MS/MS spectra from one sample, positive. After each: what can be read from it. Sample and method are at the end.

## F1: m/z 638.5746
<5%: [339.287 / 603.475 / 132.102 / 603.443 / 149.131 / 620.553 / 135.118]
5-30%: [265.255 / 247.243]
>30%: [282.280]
Likely formula C39H75NO5 ([M+H]+, ion C39H76NO5+). Likely class: Glycerolipids. Estimated probability 0.70. Eluted at 9.0 min.
Assigned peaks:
- 247.243 C18H31+
- 265.255 C18H33O+
- 282.280 C18H36NO+

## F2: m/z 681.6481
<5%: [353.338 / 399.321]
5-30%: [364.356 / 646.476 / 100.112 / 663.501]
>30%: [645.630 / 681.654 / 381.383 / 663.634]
Losses from the precursor: H2O to 663.634, 2 H2O to 645.630. Fragments with one fitting formula: 100.112 C6H14N+. Eluted at 9.0 min.

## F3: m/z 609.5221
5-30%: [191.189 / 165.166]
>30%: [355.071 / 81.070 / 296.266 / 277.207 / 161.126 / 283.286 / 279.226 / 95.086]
No confident match or formula. Eluted at 9.0 min.

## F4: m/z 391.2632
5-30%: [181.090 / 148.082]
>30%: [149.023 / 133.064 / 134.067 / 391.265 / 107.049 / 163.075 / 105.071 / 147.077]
Fragments with one fitting formula: 105.071 C8H9+. Eluted at 8.6 min.

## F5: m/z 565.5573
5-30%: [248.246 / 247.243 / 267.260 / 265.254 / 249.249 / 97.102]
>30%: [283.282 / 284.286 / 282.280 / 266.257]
Tentative composition C36H71N2O2+. The selected precursor is its M+2 isotope peak. Eluted at 8.9 min.

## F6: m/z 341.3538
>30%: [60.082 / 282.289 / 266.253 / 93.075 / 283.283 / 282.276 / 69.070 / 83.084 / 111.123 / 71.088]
Tentative composition C21H45N2O+. Much of the strong signal is not assigned to this ion. Eluted at 8.8 min.

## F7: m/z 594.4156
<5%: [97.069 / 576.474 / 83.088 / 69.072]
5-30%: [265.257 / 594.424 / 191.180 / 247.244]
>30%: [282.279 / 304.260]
Candidate ion formulas, none certain: C37H56NO5+ 0.20. Eluted at 8.8 min.

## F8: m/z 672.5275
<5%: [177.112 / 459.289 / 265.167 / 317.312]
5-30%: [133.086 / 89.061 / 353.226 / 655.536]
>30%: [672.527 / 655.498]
Tentative composition C34H74NO11+. The call may need more than this one scan. Estimated probability 0.66. Eluted at 8.6 min.
Ranked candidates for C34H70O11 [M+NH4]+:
- 29% CCCCCCCCCCCCCCOCCOCCOCCOCCOCCOCCOCCOCCOCCOCCO
- 6% CCCCCCCCCCCCOCCOCCOCCOCCOCCOCCOCCOCCOCCOCCOCC
- 65% something else
Assigned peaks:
- 89.061 C4H9O2+
- 133.086 C6H13O3+
- 177.112 C8H17O4+
- 655.498 C34H71O11+ loss of NH3
- 672.527 precursor

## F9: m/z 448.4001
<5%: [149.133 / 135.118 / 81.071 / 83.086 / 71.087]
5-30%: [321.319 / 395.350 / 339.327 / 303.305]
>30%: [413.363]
Tentatively the lipid MG 22:0;O (C25H50O5, [M+NH4]+). Estimated probability 0.67. Eluted at 8.7 min.
Assigned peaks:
- 71.087 C5H11+
- 81.071 C6H9+
- 83.086 C6H11+
- 135.118 C10H15+
- 149.133 C11H17+
- 303.305 C22H39+
- 321.319 C22H41O+
- 339.327 C22H43O2+
- 395.350 C25H47O3+ loss of 2 H2O + NH3
- 413.363 C25H49O4+ loss of H2O + NH3

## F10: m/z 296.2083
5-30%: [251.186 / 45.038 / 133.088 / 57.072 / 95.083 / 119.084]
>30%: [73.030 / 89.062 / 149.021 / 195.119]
Losses from the precursor: CH3NO to 251.186. Eluted at 8.6 min.

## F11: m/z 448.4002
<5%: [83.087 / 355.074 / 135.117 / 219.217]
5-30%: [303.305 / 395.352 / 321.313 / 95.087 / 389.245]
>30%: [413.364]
Tentatively the lipid MG 22:0;O (C25H50O5, [M+NH4]+). Estimated probability 0.66. Eluted at 8.6 min.
Assigned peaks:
- 83.087 C6H11+
- 95.087 C7H11+
- 135.117 C10H15+
- 303.305 C22H39+
- 321.313 C22H41O+
- 395.352 C25H47O3+ loss of 2 H2O + NH3
- 413.364 C25H49O4+ loss of H2O + NH3

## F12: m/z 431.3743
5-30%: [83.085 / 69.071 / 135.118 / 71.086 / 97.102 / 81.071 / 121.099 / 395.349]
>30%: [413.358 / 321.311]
Likely formula C25H50O5 ([M+H]+, ion C25H51O5+). Eluted at 8.6 min.

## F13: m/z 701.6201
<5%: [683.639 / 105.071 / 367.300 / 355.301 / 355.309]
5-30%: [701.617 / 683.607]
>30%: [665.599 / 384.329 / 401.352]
[M+H]+ of C44H80N2O4; a weak lead is CCCCCCC(O)CCCCCCCCCCC(=O)NCc1cccc(CNC(=O)CCCCCCCCCCC(O)CCCCCC)c1 or something close to it. Likely class: Fatty Acyls. Estimated probability 0.55. Eluted at 8.6 min.
Ranked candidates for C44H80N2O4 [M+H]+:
- 55% CCCCCCC(O)CCCCCCCCCCC(=O)NCc1cccc(CNC(=O)CCCCCCCCCCC(O)CCCCCC)c1
- 5% CCCCCCC(O)CCCCCCCCCCC(=O)NCc1ccc(CNC(=O)CCCCCCCCCCC(O)CCCCCC)cc1
- 40% something else
Assigned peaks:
- 384.329 C26H42NO+
- 401.352 C26H45N2O+
- 665.599 C44H77N2O2+ loss of 2 H2O
- 683.607 C44H79N2O3+ loss of H2O
- 701.617 precursor

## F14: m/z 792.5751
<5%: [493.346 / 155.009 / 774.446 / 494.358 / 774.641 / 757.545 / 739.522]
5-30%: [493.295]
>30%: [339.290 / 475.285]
Tentative composition C42H83NO10P+. Eluted at 8.9 min.
Assigned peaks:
- 339.290 C21H39O3+
- 475.285 C24H44O7P+
- 493.295 C24H46O8P+

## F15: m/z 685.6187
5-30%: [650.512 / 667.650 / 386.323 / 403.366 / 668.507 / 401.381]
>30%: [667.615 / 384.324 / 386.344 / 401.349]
Likely formula C44H80N2O3 ([M+H]+, ion C44H81N2O3+). Likely class: Fatty Acyls. Estimated probability 0.84. Eluted at 9.0 min.
Ranked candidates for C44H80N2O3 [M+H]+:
- 22% CCCCCCCCCCCCCCCCCC(=O)NCc1cccc(CNC(=O)CCCCCCCCCCC(O)CCCCCC)c1
- 3% CCCCCCCCCCCCCCCCCC(=O)NCc1cccc(CNC(=O)CCCCCCCCCCCCCCCCCO)c1 (in silico)
- 75% something else
Assigned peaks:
- 384.324 C26H42NO+
- 386.344 C26H44NO+
- 401.381 C28H49O+
- 403.366 C26H47N2O+
- 667.615 C44H79N2O2+ loss of H2O

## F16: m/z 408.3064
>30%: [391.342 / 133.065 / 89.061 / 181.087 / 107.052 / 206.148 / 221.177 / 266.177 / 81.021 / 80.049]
Tentative composition C22H43NNaO4+. This ion alone may not settle the call. Estimated probability 0.56. Eluted at 8.9 min.
Assigned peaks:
- 80.049 C5H6N+
- 133.065 C9H9O+
- 181.087 C10H13O3+
- 221.177 C11H25O4+

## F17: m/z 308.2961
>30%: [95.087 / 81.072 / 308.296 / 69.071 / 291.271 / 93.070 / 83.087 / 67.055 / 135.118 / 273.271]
Likely formula C20H37NO ([M+H]+, ion C20H38NO+). Estimated probability 0.84. Eluted at 8.9 min.
Assigned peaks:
- 67.055 C5H7+
- 69.071 C5H9+
- 83.087 C6H11+
- 93.070 C7H9+
- 95.087 C7H11+
- 135.118 C10H15+
- 291.271 C20H35O+ loss of NH3
- 308.296 precursor

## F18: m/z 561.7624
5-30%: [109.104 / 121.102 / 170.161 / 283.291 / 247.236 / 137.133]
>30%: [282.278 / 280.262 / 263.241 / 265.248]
Fragments with one fitting formula: 137.133 C10H17+, 121.102 C9H13+. Eluted at 8.8 min.

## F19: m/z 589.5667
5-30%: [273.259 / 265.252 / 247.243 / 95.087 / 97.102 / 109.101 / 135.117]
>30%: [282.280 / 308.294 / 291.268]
Tentative composition C38H73N2O2+. Estimated probability 0.71. Eluted at 8.9 min.
Assigned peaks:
- 95.087 C7H11+
- 97.102 C7H13+
- 109.101 C8H13+
- 135.117 C10H15+
- 247.243 C18H31+
- 265.252 C18H33O+
- 273.259 C20H33+
- 282.280 C18H36NO+
- 291.268 C20H35O+
- 308.294 C20H38NO+

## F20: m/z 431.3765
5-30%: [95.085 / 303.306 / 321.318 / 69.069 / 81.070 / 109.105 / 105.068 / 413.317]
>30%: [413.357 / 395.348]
Tentative composition C25H51O5+. This ion alone may not settle the call. Eluted at 8.6 min.

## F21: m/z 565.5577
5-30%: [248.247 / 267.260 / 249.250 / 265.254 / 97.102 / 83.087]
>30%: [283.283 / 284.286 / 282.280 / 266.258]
The ion is C36H71N2O2+. The selected precursor is its M+2 isotope peak. Eluted at 8.8 min.

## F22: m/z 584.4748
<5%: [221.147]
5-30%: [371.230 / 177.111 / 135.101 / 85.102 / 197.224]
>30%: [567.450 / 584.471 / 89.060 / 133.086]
[M+NH4]+ of C30H62O9; a weak lead is CCCCCCCCCCCCCCOCCOCCOCCOCCOCCOCCOCCOCCO or something close to it. Likely class: Organooxygen compounds. Estimated probability 0.51. Eluted at 8.7 min.
Ranked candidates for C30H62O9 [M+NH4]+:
- 39% CCCCCCCCCCCCCCOCCOCCOCCOCCOCCOCCOCCOCCO
- 61% something else
Assigned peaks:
- 85.102 C6H13+
- 89.060 C4H9O2+
- 133.086 C6H13O3+
- 135.101 C6H15O3+
- 177.111 C8H17O4+
- 371.230 C16H35O9+
- 567.450 C30H63O9+ loss of NH3
- 584.471 precursor

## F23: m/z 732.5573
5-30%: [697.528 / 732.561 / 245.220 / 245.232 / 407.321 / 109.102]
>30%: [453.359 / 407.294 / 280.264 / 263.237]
Tentative composition C40H79NO8P+. Estimated probability 0.57. Eluted at 8.6 min.
Ranked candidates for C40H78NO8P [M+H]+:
- 38% CCCCCCC=CCCCCCCCC(=O)NCCOP(=O)(O)OCC(O)COC(=O)CCCCCCCCCCCCCCCCCC
- 62% something else
Assigned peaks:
- 109.102 C8H13+
- 263.237 C18H31O+
- 280.264 C18H34NO+
- 407.294 C21H44O5P+
- 453.359 C27H49O5+
- 732.561 precursor

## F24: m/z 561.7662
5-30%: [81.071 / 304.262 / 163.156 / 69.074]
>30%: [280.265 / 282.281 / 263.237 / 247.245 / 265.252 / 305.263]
Fragments with one fitting formula: 163.156 C6H19N4O+, 81.071 C6H9+. Eluted at 8.8 min.

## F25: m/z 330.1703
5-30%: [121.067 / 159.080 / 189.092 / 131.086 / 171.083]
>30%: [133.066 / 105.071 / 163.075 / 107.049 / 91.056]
[M+NH4]+ of C19H20O4; a weak lead is c1cc(OCC2CO2)ccc1Cc1ccc(OCC2CO2)cc1 or something close to it. Estimated probability 0.56. Eluted at 8.7 min.
Ranked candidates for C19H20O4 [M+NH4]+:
- 30% c1cc(OCC2CO2)ccc1Cc1ccc(OCC2CO2)cc1
- 12% c1ccc(OCC2CO2)c(Cc2ccccc2OCC2CO2)c1
- 7% c1ccc(OCC2CO2)c(Cc2ccc(OCC3CO3)cc2)c1
- 51% something else
Assigned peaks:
- 91.056 C7H7+
- 105.071 C8H9+
- 107.049 C7H7O+
- 131.086 C10H11+
- 133.066 C9H9O+
- 159.080 C11H11O+
- 163.075 C10H11O2+
- 189.092 C12H13O2+

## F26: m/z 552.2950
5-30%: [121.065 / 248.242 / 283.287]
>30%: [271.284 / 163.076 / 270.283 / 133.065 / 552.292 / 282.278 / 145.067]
Tentative composition C32H42NO7+. A better scan would help confirm this. Eluted at 9.0 min.

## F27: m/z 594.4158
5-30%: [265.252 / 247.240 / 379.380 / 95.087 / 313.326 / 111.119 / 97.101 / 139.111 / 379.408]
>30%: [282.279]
Fragments with one fitting formula: 97.101 C7H13+. Eluted at 8.8 min.

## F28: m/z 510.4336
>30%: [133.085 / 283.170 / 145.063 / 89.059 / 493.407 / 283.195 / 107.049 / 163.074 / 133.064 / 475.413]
Losses from the precursor: NH3 to 493.407. Fragments with one fitting formula: 89.059 C4H9O2+. Eluted at 8.9 min.

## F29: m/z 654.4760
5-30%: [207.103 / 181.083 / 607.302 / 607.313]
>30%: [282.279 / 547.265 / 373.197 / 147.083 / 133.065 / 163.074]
Unassigned. Eluted at 8.8 min.

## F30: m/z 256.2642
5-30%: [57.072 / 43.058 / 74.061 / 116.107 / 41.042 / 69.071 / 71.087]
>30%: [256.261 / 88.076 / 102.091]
Fragments with one fitting formula: 88.076 C4H10NO+, 74.061 C3H8NO+, 71.087 C5H11+, 69.071 C5H9+. Eluted at 8.7 min.

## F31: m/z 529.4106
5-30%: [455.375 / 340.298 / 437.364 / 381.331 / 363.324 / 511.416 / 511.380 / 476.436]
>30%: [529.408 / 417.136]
Tentative composition C30H57O7+. A better scan would help confirm this. Eluted at 8.6 min.

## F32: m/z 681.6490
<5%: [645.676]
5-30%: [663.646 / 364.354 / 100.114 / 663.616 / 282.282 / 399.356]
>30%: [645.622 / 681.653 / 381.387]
Likely formula C42H84N2O4 ([M+H]+, ion C42H85N2O4+). Eluted at 8.9 min.

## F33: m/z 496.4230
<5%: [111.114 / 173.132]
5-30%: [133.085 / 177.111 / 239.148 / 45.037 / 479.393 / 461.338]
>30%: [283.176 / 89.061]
Likely formula C26H54O7 ([M+NH4]+, ion C26H58NO7+). Likely class: Organooxygen compounds. Estimated probability 0.90. Eluted at 8.6 min.
Ranked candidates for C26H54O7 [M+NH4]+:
- 30% 3,6,9,12,15,18-Hexaoxadotriacontan-1-ol, CCCCCCCCCCCCCCOCCOCCOCCOCCOCCOCCO
- 7% CCCCCCCCCCCCC(C)OCCOCCOCCOCCOCCOCCO (in silico)
- 63% something else
Assigned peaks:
- 239.148 C10H23O6+
- 283.176 C12H27O7+
- 479.393 C26H55O7+ loss of NH3

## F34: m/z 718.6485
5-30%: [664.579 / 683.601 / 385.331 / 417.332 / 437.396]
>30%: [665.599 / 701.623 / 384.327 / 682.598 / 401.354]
Tentative composition C44H84N3O4+. Estimated probability 0.83. Eluted at 8.9 min.
Ranked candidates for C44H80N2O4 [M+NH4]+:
- 30% CCCCCCC(O)CCCCCCCCCCC(=O)NCc1cccc(CNC(=O)CCCCCCCCCCC(O)CCCCCC)c1
- 8% CCCCCCC(O)CCCCCCCCCCC(=O)NCc1ccc(CNC(=O)CCCCCCCCCCC(O)CCCCCC)cc1
- 62% something else
Assigned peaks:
- 384.327 C26H42NO+
- 401.354 C26H45N2O+
- 437.396 C28H53O3+
- 665.599 C44H77N2O2+ loss of 2 H2O + NH3
- 701.623 C44H81N2O4+ loss of NH3

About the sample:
Source given for the study: unidentified soil organisms
Instrument: TripleTOF 5600
Material: soil
Method: positive mode, TripleTOF 5600
Title: Nitrogen deposition soil samples
Keywords: untargeted soil metabolomics
